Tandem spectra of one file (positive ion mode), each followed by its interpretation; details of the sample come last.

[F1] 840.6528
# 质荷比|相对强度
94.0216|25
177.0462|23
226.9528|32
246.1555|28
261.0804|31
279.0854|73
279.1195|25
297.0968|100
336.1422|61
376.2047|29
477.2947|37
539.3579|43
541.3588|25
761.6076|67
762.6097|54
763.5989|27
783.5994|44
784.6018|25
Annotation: Best ion formula, uncertain: C48H90NO10+. A better scan would help confirm this. (p = 0.63). Eluted at 12.4 min.
Peak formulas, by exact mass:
  m/z 783.5994 C45H83O10+ (loss of C3H7N)
  m/z 763.5989 C46H83O8+ (loss of C2H7NO2)
  m/z 762.6097 C42H84NO10+ (loss of C6H6)
  m/z 761.6076 C43H85O10+ (loss of C5H5N)
  m/z 539.3579 C30H51O8+
  m/z 336.1422 C17H22NO6+
  m/z 297.0968 C14H17O7+
  m/z 279.1195 C15H19O5+
  m/z 279.0854 C14H15O6+
  m/z 261.0804 C7H17O10+

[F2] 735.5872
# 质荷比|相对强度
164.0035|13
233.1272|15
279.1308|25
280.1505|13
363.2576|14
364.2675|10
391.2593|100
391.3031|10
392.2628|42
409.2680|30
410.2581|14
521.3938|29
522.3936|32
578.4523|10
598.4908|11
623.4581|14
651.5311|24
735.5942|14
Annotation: Best ion formula, uncertain: C43H79N2O7+. (p = 0.57). Eluted at 11.8 min.
Peak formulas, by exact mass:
  m/z 735.5942 C43H79N2O7+ precursor
  m/z 623.4581 C35H63N2O7+ (loss of C8H16)
  m/z 521.3938 C30H53N2O5+
  m/z 409.2680 C22H37N2O5+
  m/z 391.3031 C21H43O6+
  m/z 364.2675 C18H38NO6+
  m/z 233.1272 C13H17N2O2+

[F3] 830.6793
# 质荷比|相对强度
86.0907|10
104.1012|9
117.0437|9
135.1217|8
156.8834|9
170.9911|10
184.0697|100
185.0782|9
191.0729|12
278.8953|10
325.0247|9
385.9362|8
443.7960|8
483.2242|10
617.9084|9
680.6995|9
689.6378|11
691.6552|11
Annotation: Best ion formula, uncertain: C47H94N2O7P+. The selected precursor is its M+1 isotope peak. Eluted at 13.4 min.

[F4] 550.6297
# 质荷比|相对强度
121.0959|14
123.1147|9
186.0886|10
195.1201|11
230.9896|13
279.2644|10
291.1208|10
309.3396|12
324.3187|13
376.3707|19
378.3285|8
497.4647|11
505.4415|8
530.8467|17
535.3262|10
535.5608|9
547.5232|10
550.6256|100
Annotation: Best ion formula, uncertain: C38H80N+. A better scan would help confirm this. Some main peaks are unassigned, so the spectrum may be mixed. Eluted at 12.6 min.

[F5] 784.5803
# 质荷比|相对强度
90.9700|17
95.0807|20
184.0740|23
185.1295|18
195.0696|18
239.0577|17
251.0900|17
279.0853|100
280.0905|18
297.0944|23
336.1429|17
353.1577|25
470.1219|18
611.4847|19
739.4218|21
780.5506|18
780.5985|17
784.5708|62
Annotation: Unknown. Eluted at 12.1 min.

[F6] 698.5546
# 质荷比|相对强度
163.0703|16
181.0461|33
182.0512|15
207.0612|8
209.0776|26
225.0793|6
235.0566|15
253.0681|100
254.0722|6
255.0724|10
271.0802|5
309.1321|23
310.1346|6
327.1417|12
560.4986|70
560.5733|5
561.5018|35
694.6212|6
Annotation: Best ion formula, uncertain: C40H76NO8+. (p = 0.69). Eluted at 12.6 min.
Peak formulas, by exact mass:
  m/z 327.1417 C16H23O7+
  m/z 309.1321 C16H21O6+
  m/z 271.0802 C12H15O7+
  m/z 253.0681 C12H13O6+

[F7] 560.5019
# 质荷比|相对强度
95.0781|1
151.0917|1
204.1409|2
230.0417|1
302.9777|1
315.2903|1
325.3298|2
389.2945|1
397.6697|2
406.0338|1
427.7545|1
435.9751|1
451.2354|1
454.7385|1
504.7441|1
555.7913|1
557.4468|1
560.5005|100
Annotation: Ion formula C34H67NNaO3+; adduct and structure open. Another ion of the same compound would help confirm this. Eluted at 12.6 min.

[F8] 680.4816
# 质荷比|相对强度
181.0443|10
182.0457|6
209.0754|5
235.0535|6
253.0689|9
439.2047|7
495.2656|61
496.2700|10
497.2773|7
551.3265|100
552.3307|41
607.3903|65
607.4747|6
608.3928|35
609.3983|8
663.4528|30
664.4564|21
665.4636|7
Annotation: Likely Tris(2,4-di-tert-butylphenyl)phosphate, CC(C)(C)c1ccc(OP(=O)(Oc2ccc(C(C)(C)C)cc2C(C)(C)C)Oc2ccc(C(C)(C)C)cc2C(C)(C)C)c(C(C)(C)C)c1 (C42H63O4P, [M+NH4]+). Class: Organic phosphoric acids and derivatives. (p = 0.78). Eluted at 12.9 min.
Peak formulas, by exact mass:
  m/z 663.4528 C42H64O4P+ (loss of NH3)
  m/z 607.3903 C38H56O4P+ (loss of C4H11N)
  m/z 551.3265 C34H48O4P+ (loss of C8H19N)
  m/z 497.2773 C30H42O4P+ (loss of C12H25N)
  m/z 495.2656 C30H40O4P+ (loss of C12H27N)
  m/z 439.2047 C26H32O4P+
Ranked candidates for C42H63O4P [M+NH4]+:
  Tris(2,4-di-tert-butylphenyl)phosphate, CC(C)(C)c1ccc(OP(=O)(Oc2ccc(C(C)(C)C)cc2C(C)(C)C)Oc2ccc(C(C)(C)C)cc2C(C)(C)C)c(C(C)(C)C)c1: 78%
  other: 22%

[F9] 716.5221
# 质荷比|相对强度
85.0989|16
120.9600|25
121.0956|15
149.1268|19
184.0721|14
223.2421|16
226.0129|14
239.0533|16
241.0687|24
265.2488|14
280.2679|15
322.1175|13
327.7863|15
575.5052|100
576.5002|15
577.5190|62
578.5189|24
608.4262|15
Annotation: Best ion formula, uncertain: C39H75NO8P+. Eluted at 12.2 min.

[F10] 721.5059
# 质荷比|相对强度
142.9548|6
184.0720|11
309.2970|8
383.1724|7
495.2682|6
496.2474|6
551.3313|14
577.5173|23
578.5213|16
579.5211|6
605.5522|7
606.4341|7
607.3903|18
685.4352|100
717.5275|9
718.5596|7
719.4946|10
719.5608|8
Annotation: Best ion formula, uncertain: C44H70N2O4P+. Another ion of the same compound would help confirm this. Some main peaks are unassigned, so the spectrum may be mixed. Eluted at 12.9 min.

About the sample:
Study organism: Homo sapiens
Mass spectrometer: maXis
Preparation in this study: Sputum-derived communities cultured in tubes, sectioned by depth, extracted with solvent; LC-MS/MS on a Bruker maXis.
Run details: material: sputum culture section
Data set: 3D WinCF Tubes
Tags: cystic fibrosis
